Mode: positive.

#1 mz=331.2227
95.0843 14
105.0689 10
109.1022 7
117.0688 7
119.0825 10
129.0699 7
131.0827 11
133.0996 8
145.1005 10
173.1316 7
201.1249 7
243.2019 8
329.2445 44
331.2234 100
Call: Composition C19H32NaO3+; not identified further. Likely class: Fatty Acyls. This ion alone may not settle the call. tR 7.0 min.
Annotated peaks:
- 331.2234 C19H32NaO3+ (precursor)
- 201.1249 C12H18NaO+ (loss of C7H14O2)
- 173.1316 C13H17+ (loss of C6H15NaO3)
- 145.1005 C11H13+ (loss of C8H19NaO3)
- 129.0699 C10H9+
- 109.1022 C8H13+
- 105.0689 C8H9+

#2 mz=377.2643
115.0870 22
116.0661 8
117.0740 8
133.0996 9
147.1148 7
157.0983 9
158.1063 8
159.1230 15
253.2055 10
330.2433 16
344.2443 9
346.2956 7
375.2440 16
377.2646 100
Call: Best ion formula, uncertain: C21H38NaO4+. This ion alone may not settle the call. tR 7.0 min.

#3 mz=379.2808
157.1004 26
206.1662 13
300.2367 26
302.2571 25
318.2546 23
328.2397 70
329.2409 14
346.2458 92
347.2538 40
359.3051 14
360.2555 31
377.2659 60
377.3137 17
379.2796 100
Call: Probably MG 18:1, C21H40O4, as [M+Na]+. This ion alone may not settle the call. tR 7.2 min.
Annotated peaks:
- 379.2796 C21H40NaO4+ (precursor)
- 347.2538 C20H36NaO3+ (loss of CH4O)
- 157.1004 C12H13+

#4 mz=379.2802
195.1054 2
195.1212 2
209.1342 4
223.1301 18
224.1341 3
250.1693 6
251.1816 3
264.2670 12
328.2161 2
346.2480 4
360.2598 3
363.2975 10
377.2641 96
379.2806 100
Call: No formula scored well. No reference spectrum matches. tR 7.2 min.

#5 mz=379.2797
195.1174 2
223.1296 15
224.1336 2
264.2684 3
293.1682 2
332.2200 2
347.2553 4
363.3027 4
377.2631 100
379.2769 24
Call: Candidate ion formulas, none certain: C18H39N2O6+ (score 0.36, explains 65%). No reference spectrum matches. tR 7.3 min.

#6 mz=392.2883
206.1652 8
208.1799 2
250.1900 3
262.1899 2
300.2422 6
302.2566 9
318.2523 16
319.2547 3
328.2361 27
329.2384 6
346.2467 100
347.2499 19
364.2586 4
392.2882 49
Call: Precursor loses C2H6O to 346.2467. Candidate ion formulas, none certain: C22H38N3O3+ (score 0.17, explains 79%). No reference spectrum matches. tR 7.4 min.

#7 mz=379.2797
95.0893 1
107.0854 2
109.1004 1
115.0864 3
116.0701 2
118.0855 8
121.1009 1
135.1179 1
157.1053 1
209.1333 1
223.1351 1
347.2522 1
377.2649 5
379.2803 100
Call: Precursor loses CH4O to 347.2522. Fragments with one fitting formula: 135.1179 C10H15+, 118.0855 C5H12NO2+, 116.0701 C5H10NO2+, 115.0864 C5H11N2O+, 107.0854 C8H11+. Candidate ion formulas, none certain: C18H39N2O6+ (score 0.08, explains 66%). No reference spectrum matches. tR 7.4 min.

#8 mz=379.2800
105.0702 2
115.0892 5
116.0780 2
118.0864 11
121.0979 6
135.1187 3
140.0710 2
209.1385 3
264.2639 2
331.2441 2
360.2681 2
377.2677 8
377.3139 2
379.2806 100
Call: Fragments with one fitting formula: 118.0864 C5H12NO2+, 105.0702 C8H9+. No formula scored well. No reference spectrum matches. tR 7.4 min.

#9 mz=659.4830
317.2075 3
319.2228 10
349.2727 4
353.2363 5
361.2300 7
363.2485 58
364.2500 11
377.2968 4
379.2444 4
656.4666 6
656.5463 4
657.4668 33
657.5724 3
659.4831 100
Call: No formula scored well. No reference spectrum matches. tR 7.8 min.

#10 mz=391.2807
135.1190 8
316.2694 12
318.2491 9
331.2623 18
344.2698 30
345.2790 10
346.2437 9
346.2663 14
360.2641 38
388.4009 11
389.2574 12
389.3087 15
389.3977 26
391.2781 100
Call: Precursor loses C2H4O2 to 331.2623. No formula scored well. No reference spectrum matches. tR 7.9 min.

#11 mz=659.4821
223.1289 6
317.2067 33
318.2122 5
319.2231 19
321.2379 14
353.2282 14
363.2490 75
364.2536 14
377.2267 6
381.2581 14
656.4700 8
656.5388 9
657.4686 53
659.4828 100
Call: Candidate ion formulas, none certain: C35H67N2O9+ (score 0.17, explains 91%). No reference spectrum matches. tR 8.1 min.

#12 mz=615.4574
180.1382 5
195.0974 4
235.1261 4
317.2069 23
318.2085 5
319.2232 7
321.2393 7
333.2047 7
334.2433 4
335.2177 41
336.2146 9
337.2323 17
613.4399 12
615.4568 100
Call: Best ion formula, uncertain: C36H64NaO6+. tR 8.2 min.
Annotated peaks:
- 615.4568 C36H64NaO6+ (precursor)
- 337.2323 C18H34NaO4+
- 335.2177 C18H32NaO4+
- 317.2069 C18H30NaO3+
- 195.0974 C9H16NaO3+

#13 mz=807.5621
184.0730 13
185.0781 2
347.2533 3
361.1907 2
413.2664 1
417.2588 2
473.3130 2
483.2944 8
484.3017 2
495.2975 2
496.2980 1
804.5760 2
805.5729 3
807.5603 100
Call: Best ion formula, uncertain: C45H80N2O8P+. tR 8.3 min.
Annotated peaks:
- 807.5603 C45H80N2O8P+ (precursor)
- 496.2980 C23H47NO8P+
- 347.2533 C17H35N2O5+
- 184.0730 C5H15NO4P+

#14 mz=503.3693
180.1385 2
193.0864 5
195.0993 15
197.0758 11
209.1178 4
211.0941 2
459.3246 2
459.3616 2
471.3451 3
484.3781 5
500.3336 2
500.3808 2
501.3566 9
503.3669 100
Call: Precursor loses CH4O to 471.3451. No formula scored well. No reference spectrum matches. tR 8.3 min.

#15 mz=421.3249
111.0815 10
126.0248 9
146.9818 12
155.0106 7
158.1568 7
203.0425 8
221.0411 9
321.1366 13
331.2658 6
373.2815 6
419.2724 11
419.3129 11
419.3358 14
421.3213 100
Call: Fragments with one fitting formula: 111.0815 C7H11O+. No formula scored well. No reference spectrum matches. tR 8.4 min.

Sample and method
Source given for the study: animalia
Instrument: maXis
Preparation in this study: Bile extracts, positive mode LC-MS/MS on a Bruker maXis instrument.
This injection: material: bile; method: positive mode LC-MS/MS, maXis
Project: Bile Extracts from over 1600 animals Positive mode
